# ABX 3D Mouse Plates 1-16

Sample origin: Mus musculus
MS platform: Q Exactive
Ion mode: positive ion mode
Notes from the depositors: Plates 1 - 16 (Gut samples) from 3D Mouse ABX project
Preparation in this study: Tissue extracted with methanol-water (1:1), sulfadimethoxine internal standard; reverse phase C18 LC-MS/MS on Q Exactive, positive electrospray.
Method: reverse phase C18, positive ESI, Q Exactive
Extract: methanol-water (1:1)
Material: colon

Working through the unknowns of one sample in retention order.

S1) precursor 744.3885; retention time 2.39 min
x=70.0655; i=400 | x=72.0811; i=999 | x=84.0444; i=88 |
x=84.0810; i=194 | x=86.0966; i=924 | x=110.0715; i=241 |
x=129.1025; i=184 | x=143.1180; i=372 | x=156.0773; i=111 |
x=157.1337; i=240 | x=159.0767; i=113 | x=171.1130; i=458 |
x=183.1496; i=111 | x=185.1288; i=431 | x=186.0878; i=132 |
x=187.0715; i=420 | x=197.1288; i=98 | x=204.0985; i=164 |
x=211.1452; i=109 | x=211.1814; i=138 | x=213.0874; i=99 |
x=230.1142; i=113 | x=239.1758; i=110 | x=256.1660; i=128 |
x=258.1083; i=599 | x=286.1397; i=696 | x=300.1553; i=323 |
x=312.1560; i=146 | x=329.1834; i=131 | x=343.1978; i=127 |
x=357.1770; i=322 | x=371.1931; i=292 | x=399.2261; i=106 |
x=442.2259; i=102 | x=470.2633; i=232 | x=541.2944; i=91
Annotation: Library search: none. No formula scored well. Fragments with one fitting formula: 171.1130 C8H15N2O2+, 157.1337 C8H17N2O+, 143.1180 C7H15N2O+, 110.0715 C5H8N3+, 86.0966 C5H12N+, 84.0810 C5H10N+, 72.0811 C4H10N+, 70.0655 C4H8N+.

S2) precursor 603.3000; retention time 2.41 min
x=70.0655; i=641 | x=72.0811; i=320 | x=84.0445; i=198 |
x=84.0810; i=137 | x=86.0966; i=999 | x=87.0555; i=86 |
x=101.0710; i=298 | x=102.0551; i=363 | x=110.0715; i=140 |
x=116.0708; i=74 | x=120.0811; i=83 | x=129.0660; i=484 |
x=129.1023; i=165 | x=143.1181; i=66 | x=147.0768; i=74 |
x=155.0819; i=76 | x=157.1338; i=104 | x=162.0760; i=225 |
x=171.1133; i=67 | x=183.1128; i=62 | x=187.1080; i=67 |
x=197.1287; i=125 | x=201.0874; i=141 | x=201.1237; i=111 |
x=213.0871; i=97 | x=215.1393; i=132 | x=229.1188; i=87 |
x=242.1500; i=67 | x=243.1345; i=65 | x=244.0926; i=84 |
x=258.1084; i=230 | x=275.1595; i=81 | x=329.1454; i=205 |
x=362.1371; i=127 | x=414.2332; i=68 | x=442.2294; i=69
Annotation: Tentative composition C25H43N6O11+. Another ion of the same compound would help confirm this.

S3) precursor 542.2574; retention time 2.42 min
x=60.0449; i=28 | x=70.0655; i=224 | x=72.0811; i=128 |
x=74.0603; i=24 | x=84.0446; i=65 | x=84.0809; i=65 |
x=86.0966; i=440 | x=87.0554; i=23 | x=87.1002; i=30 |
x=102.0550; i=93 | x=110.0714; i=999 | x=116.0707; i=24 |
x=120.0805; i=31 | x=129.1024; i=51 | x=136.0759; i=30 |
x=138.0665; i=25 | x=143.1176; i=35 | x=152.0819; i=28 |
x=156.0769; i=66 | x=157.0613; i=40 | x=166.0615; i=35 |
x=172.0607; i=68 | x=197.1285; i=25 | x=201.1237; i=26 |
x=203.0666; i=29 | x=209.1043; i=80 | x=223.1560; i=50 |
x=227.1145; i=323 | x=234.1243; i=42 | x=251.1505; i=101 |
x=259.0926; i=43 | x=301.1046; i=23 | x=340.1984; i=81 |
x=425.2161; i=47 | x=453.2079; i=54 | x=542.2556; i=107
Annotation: Tentative composition C25H37N5NaO7+. Another ion of the same compound would help confirm this.

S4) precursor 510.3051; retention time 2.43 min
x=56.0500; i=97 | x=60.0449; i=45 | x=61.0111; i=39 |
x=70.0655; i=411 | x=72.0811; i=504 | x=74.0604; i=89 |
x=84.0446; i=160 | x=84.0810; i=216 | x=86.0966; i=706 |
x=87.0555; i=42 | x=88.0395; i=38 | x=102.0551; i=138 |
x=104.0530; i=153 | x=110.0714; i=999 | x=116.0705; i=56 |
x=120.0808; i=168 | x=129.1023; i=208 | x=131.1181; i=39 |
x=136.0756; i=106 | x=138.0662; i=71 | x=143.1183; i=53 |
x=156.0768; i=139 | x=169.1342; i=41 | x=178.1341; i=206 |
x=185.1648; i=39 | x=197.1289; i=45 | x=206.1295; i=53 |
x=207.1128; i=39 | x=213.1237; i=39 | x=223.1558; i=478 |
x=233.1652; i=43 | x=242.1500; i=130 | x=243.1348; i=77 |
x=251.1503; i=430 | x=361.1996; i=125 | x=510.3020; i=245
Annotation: Ion C23H40N7O6+, likely [M+H]+ of C23H39N7O6; structure open.

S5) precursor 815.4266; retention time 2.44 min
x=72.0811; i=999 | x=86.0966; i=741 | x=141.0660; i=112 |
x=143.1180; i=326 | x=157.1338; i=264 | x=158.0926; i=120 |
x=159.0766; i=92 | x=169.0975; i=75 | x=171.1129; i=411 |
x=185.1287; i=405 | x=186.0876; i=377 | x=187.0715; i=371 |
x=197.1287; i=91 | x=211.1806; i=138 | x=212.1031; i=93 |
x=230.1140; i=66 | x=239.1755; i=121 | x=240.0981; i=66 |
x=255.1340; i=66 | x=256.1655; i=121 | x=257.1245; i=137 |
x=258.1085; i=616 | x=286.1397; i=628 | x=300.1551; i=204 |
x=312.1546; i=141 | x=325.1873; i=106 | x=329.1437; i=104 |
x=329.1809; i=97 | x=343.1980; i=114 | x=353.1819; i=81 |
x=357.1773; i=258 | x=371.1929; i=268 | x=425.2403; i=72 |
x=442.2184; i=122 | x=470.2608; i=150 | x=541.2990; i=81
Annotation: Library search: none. No formula scored well. Fragments with one fitting formula: 171.1129 C8H15N2O2+, 159.0766 C6H11N2O3+, 158.0926 C6H12N3O2+, 157.1338 C8H17N2O+, 143.1180 C7H15N2O+, 141.0660 C6H9N2O2+, 86.0966 C5H12N+, 72.0811 C4H10N+.

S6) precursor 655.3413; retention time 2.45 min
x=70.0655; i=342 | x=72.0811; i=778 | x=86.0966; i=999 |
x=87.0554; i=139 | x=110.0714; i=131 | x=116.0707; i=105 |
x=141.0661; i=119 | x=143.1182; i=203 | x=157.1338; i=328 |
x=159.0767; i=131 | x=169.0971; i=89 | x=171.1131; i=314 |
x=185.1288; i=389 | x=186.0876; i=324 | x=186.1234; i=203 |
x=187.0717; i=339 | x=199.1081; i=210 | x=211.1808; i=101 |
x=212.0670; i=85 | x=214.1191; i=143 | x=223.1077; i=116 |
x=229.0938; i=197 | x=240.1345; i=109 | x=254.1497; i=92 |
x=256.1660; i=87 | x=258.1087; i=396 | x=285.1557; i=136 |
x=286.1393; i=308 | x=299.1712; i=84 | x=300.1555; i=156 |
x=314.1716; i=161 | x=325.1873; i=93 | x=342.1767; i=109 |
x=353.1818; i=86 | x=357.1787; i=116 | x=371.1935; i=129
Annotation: Ion C28H47N8O10+, likely [M+H]+ of C28H46N8O10; structure open.

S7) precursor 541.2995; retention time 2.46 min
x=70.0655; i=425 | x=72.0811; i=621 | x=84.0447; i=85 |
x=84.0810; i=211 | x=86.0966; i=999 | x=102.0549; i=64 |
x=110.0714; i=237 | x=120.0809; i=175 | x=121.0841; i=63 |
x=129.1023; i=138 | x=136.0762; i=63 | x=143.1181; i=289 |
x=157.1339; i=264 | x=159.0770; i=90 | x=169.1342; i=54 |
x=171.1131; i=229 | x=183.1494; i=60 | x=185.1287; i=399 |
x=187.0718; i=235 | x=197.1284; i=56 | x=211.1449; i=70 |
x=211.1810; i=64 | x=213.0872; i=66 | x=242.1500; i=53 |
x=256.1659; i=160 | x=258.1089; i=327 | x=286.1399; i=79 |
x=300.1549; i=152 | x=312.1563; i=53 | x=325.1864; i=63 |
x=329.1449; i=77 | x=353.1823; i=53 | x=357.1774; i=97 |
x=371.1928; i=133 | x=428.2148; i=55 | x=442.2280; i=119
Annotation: Tentative composition C24H41N6O8+. This scan alone may not settle the call.

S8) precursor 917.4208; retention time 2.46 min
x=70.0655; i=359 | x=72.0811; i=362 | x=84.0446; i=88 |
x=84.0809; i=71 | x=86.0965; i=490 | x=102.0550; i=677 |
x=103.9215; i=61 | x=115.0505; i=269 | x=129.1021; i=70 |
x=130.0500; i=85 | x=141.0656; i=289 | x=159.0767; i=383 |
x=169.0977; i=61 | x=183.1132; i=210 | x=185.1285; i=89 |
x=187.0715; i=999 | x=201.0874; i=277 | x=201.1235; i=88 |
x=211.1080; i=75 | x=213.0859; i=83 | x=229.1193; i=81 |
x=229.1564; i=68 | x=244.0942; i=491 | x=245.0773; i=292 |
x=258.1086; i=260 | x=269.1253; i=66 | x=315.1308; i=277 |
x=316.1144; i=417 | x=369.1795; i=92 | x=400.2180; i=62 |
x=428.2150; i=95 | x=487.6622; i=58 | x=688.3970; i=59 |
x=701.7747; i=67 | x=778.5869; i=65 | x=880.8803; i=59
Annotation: Ion C37H61N10O17+, likely [M+H]+ of C37H60N10O17; structure open.

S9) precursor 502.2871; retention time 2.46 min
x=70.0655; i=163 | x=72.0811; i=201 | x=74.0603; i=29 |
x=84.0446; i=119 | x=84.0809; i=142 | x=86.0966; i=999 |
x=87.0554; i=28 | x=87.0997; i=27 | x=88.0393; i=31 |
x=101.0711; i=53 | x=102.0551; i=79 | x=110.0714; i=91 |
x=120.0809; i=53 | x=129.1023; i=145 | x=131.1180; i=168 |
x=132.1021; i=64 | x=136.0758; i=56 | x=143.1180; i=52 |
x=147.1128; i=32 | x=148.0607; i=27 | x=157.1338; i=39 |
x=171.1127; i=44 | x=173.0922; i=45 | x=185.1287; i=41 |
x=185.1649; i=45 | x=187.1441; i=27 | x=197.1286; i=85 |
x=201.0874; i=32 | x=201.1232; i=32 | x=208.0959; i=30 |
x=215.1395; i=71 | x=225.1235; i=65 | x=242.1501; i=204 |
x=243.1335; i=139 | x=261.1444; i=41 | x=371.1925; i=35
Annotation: Tentative composition C22H40N5O8+.

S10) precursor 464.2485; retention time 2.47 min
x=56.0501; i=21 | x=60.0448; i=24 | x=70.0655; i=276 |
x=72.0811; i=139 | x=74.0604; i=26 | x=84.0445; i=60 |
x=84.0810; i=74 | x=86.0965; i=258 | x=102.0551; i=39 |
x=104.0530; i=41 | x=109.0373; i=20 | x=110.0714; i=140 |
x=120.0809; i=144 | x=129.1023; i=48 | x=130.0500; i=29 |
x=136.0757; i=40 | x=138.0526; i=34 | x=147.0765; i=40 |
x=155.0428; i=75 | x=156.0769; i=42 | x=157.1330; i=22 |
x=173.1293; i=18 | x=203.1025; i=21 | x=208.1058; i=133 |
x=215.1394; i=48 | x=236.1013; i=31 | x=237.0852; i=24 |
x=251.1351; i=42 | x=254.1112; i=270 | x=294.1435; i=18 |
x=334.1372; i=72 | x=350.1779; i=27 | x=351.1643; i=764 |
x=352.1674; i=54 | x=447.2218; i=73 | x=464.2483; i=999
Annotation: Tentative composition C20H35N5NaO6+.

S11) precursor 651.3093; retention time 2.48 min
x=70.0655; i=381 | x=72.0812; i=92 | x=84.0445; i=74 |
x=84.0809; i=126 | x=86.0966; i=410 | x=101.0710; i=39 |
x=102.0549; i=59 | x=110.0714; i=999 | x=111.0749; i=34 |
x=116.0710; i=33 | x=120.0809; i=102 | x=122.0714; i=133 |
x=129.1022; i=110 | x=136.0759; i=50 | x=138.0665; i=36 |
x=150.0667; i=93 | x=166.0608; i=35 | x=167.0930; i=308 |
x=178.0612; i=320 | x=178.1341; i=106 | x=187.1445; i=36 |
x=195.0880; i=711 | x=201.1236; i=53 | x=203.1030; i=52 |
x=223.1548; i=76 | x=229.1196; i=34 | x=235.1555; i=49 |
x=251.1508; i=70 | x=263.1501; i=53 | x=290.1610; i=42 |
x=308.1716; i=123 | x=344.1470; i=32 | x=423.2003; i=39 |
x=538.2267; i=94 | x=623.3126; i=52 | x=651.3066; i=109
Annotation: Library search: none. No formula scored well. Fragments with one fitting formula: 167.0930 C7H11N4O+, 122.0714 C6H8N3+, 120.0809 C8H10N+, 110.0714 C5H8N3+, 86.0966 C5H12N+, 84.0809 C5H10N+, 72.0812 C4H10N+, 70.0655 C4H8N+.

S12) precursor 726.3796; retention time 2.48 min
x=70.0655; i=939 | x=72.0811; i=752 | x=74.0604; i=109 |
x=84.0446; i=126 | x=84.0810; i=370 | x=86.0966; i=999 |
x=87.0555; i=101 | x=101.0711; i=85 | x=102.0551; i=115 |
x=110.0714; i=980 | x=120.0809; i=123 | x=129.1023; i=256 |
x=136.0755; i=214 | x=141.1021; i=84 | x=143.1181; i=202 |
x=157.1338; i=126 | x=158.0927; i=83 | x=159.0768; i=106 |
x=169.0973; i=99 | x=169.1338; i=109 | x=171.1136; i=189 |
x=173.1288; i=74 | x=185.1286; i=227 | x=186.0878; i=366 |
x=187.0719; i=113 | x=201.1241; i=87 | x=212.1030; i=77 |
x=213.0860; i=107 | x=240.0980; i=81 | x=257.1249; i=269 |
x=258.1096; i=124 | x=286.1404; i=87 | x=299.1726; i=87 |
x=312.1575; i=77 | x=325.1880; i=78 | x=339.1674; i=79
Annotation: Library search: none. No formula scored well. Fragments with one fitting formula: 143.1181 C7H15N2O+, 136.0755 C8H10NO+, 110.0714 C5H8N3+, 86.0966 C5H12N+, 84.0810 C5H10N+, 84.0446 C4H6NO+, 72.0811 C4H10N+, 70.0655 C4H8N+.

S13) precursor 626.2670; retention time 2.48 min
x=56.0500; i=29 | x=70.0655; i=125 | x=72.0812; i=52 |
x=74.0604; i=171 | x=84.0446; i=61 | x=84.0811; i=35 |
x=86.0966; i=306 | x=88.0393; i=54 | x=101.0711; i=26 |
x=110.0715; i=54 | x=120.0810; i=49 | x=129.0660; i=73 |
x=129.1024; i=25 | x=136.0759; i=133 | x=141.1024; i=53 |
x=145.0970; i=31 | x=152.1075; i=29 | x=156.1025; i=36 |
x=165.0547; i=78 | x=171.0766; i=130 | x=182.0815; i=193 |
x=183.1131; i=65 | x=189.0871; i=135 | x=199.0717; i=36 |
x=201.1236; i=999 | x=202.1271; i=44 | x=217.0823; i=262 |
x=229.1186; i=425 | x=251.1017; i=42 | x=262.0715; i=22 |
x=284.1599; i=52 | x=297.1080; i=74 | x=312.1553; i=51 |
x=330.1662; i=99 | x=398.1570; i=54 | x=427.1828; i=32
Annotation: Tentatively CC(C)CC(NC(=O)C(N)CC(=O)O)C(=O)NC(C(=O)NC(CC(=O)O)C(=O)NC(Cc1ccc(O)cc1)C(=O)O)C(C)O or a related isomer (C27H39N5O12, [M+H]+). Class: Polypeptides.
Chance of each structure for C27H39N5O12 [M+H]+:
- CC(C)CC(NC(=O)C(N)CC(=O)O)C(=O)NC(C(=O)NC(CC(=O)O)C(=O)NC(Cc1ccc(O)cc1)C(=O)O)C(C)O, p=0.52
- none of these, p=0.48

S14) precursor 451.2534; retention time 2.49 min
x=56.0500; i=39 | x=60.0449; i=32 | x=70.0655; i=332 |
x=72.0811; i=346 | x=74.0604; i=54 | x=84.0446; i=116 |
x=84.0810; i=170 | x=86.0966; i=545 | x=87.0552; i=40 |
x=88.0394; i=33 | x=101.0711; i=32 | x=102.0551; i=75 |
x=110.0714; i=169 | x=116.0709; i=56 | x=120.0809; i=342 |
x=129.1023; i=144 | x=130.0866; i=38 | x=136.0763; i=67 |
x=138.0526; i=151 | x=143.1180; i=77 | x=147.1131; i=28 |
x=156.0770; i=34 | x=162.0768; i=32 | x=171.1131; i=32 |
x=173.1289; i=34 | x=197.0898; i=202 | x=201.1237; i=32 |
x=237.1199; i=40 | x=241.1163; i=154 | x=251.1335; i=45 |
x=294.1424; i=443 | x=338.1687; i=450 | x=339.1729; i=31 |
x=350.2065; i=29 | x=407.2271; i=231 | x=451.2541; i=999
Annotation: Tentative composition C20H36N4NaO6+.

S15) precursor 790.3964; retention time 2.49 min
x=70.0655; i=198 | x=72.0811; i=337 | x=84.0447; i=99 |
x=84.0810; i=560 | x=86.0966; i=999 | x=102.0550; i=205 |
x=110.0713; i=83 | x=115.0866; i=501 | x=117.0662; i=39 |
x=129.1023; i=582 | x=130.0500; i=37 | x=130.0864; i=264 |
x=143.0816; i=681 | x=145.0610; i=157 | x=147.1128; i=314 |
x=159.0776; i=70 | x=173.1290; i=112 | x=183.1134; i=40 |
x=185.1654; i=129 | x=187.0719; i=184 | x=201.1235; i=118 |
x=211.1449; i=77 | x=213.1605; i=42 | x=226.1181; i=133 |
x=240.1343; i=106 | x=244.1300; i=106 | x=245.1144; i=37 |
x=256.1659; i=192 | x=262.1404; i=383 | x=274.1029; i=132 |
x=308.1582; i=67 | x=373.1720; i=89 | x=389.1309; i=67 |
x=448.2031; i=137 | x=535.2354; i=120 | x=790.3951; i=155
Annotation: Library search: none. No formula scored well. Fragments with one fitting formula: 147.1128 C6H15N2O2+, 143.0816 C6H11N2O2+, 130.0864 C6H12NO2+, 115.0866 C5H11N2O+, 102.0550 C4H8NO2+, 86.0966 C5H12N+, 84.0810 C5H10N+, 72.0811 C4H10N+.

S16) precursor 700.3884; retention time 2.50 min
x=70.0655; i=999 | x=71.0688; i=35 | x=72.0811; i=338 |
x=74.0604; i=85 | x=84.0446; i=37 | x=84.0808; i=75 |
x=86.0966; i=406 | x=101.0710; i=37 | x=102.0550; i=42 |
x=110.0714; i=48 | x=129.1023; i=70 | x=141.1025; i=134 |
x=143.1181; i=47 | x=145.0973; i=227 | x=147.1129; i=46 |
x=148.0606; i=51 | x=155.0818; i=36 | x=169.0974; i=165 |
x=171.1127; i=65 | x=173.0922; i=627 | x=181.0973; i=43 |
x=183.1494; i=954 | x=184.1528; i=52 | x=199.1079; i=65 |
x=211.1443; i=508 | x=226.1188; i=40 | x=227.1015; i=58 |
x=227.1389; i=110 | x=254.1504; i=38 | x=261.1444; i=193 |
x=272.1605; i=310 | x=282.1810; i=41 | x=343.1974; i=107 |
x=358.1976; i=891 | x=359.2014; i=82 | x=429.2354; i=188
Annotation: Ion C31H54N7O11+, likely [M+H]+ of C31H53N7O11; structure open.
Chance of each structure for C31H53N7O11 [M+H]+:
- CC(C)CC(NC(=O)C1CCCN1C(=O)C(C)NC(=O)C(NC(=O)C(C)NC(=O)C(N)C(C)O)C(C)C)C(=O)NC(CCC(=O)O)C(=O)O (in silico), p=0.13
- none of these, p=0.87
